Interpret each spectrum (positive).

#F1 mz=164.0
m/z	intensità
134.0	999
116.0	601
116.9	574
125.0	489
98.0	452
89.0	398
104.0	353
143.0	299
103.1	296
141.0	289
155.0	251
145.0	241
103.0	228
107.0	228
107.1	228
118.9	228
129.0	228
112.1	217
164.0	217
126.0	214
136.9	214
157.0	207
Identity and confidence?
Likely inorganic or metal-containing ion. Estimated probability 0.65. RT 1.3 min.

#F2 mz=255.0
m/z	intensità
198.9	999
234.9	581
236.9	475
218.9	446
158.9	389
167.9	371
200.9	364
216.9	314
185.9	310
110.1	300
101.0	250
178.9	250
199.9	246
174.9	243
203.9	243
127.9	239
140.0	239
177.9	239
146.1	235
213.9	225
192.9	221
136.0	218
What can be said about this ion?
Likely inorganic or metal-containing ion. Estimated probability 0.65. RT 1.3 min.

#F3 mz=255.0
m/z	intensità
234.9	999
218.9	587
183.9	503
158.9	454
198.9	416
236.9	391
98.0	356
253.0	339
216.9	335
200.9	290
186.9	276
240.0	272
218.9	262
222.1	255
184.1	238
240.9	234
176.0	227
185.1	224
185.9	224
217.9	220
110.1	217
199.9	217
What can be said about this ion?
Likely inorganic or metal-containing ion. Estimated probability 0.65. RT 1.3 min.

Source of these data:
Source: Homo sapiens
MS platform: maXis
Study design: Longitudinal sputum samples from a single cystic fibrosis patient over about four years, covering four pulmonary exacerbation events. The study asks whether lipids and other metabolites track exacerbation, treatment and stable states in this individual.
Clinical group: cystic fibrosis
Material: sputum
Method: maXis qTOF, positive mode
Extract: ethyl acetate then methanol
Dataset: 4y longitudinal
Tags: cystic fibrosis, sputum
